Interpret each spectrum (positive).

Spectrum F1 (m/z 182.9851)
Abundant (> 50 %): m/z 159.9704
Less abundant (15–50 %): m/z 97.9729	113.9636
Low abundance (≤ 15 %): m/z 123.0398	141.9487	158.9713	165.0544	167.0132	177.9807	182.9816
Likely inorganic or metal-containing ion. (p = 0.80). It comes off at 46 s.

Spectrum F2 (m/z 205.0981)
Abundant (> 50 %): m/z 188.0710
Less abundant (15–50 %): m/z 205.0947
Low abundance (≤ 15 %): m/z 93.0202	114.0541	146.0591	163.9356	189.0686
Likely Tryptophan, NC(Cc1c[nH]c2ccccc12)C(=O)O (C11H12N2O2, [M+H]+). Class: Indoles and derivatives. (p = 0.77). It comes off at 49 s.
Possible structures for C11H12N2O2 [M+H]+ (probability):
- 77% Tryptophan, NC(Cc1c[nH]c2ccccc12)C(=O)O
- 23% not listed
Peaks:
- 114.0541 C5H8NO2+
- 146.0591 C9H8NO+
- 188.0710 C11H10NO2+
- 205.0947 C11H13N2O2+ precursor

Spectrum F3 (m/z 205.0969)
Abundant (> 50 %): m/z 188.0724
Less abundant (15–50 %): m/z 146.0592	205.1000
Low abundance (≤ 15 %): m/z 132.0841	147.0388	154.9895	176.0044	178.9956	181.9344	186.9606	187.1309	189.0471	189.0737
The ion is C11H13N2O2+. This scan alone may not settle the call. It comes off at 50 s.

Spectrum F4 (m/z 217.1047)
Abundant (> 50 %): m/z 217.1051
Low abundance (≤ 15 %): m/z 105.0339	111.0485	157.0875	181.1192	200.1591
Best ion formula, uncertain: C6H13N6O3+. This scan alone may not settle the call. It comes off at 51 s.

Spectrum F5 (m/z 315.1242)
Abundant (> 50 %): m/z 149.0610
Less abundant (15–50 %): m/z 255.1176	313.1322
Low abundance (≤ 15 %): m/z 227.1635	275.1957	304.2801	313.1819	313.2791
The ion is C18H19O5+. This scan alone may not settle the call. It comes off at 58 s.

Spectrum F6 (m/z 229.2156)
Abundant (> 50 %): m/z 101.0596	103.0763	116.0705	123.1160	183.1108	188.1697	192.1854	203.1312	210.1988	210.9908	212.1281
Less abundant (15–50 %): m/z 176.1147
Low-mass fragments fit 103.0763 C5H11O2+. It comes off at 59 s.

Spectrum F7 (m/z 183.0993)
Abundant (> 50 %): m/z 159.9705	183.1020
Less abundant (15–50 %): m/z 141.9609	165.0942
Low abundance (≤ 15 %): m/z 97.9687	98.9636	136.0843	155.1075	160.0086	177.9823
Likely inorganic or metal-containing ion. This scan alone may not settle the call. (p = 0.78). It comes off at 60 s.

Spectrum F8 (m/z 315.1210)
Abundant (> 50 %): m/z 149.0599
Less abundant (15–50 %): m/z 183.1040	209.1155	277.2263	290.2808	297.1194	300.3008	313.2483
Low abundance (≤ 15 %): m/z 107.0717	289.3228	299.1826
Best ion formula, uncertain: C18H19O5+. This scan alone may not settle the call. Some main peaks are unassigned, so the spectrum may be mixed. It comes off at 68 s.

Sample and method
Sample origin: Homo sapiens
Instrument: maXis
Preparation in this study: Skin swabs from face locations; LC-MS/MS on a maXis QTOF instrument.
Treatment: Colgate facial cleanser
Time: day 14, 24 hours after use
Material: facial skin swab
Title: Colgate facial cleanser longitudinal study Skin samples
Keywords: Facial cleanser, skin, temporal
